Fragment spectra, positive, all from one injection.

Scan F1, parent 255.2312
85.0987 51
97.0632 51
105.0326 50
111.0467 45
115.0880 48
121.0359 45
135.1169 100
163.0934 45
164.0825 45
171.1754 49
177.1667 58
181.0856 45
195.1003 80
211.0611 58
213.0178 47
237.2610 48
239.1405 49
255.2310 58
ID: Best ion formula, uncertain: C16H31O2+. A better scan would help confirm this. Some main peaks are unassigned, so the spectrum may be mixed. Eluted at 104 s.

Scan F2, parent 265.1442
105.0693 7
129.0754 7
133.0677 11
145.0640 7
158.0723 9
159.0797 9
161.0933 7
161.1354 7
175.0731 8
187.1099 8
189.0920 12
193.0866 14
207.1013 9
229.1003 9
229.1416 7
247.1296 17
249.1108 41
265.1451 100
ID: Ion C15H21O4+, likely [M+H]+ of C15H20O4; structure open. Eluted at 155 s.

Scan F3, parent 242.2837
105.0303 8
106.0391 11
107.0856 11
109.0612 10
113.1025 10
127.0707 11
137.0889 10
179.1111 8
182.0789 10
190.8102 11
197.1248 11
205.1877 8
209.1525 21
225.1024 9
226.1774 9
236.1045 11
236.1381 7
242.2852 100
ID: Best ion formula, uncertain: C16H36N+. A better scan would help confirm this. Eluted at 377 s.

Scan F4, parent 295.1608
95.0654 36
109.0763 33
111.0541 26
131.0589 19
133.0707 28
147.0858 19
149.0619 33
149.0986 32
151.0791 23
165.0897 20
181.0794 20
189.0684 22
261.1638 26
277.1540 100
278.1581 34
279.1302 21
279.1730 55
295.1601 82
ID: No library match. No formula scored well. Fragments with one fitting formula: 109.0763 C6H9N2+. Eluted at 321 s.

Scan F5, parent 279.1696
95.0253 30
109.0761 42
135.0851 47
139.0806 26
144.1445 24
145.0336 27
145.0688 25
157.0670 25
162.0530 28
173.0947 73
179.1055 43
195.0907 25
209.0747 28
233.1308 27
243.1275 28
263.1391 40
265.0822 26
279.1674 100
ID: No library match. No formula scored well. Fragments with one fitting formula: 109.0761 C6H9N2+. Eluted at 321 s.

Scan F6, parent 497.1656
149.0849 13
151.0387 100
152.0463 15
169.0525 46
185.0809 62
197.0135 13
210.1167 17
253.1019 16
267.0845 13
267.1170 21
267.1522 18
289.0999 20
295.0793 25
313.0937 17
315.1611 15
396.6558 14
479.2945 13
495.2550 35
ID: Ion formula C23H29O12+; adduct and structure open. Eluted at 205 s.

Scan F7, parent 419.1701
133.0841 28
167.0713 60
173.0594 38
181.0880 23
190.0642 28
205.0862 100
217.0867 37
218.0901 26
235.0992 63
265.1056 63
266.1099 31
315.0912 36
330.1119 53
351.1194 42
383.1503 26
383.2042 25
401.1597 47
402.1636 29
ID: Tentatively syringaresinol, COc1cc(C2OCC3C(c4cc(OC)c(O)c(OC)c4)OCC23)cc(OC)c1O (C22H26O8, [M+H]+). Eluted at 225 s.

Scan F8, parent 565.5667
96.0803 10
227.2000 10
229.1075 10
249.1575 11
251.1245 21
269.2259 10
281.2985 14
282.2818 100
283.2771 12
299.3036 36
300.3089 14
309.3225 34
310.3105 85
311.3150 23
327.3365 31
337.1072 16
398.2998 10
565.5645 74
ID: Ion formula C36H73N2O2+; adduct and structure open. A better scan would help confirm this. Eluted at 568 s.

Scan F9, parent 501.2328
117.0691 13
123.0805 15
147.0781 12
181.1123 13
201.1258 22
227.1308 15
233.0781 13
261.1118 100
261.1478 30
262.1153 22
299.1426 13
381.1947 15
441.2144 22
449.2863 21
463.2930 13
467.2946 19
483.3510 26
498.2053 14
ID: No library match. No formula scored well. Fragments with one fitting formula: 117.0691 C9H9+. Eluted at 274 s.

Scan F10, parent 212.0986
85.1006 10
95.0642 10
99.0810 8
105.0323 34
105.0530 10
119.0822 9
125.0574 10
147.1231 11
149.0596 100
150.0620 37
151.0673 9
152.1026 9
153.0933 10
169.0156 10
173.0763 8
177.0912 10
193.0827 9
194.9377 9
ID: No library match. No formula scored well. Eluted at 103 s.

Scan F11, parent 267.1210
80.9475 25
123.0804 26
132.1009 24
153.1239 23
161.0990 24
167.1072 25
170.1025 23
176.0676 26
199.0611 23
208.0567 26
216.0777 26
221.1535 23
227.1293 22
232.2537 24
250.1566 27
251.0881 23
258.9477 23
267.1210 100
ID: Best ion formula, uncertain: C12H20NaO5+. The call may need more than this one scan. Some main peaks are unassigned, so the spectrum may be mixed. Eluted at 114 s.

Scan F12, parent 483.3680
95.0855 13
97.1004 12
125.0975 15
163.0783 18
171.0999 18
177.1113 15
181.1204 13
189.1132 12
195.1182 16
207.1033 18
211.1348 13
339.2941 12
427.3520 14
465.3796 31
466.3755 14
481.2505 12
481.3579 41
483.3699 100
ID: Best ion formula, uncertain: C28H51O6+. May be an in-source fragment. Eluted at 477 s.

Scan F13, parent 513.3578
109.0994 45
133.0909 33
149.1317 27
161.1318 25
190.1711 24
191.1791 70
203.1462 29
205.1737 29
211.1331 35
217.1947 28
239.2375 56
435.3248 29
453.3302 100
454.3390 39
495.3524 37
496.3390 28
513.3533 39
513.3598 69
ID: Ion formula C32H49O5+; adduct and structure open. Eluted at 461 s.

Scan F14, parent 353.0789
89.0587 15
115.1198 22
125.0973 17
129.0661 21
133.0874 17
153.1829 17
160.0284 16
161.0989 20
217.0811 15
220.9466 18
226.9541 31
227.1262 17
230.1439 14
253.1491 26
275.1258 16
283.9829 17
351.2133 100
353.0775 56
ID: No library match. No formula scored well. Fragments with one fitting formula: 89.0587 C4H9O2+. Eluted at 568 s.

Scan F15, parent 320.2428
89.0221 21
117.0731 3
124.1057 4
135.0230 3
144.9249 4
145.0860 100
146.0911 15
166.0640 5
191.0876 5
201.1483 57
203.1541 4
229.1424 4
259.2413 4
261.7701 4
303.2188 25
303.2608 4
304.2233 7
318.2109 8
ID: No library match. Formula candidates: C16H34NO5+ (36% of fragment height). Eluted at 408 s.

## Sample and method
Source: Homo sapiens
Instrument: maXis
Preparation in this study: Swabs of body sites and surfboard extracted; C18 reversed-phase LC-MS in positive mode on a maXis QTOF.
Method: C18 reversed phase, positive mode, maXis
Material: skin swab: Eye
Title: Surferbiome Ireland
Repository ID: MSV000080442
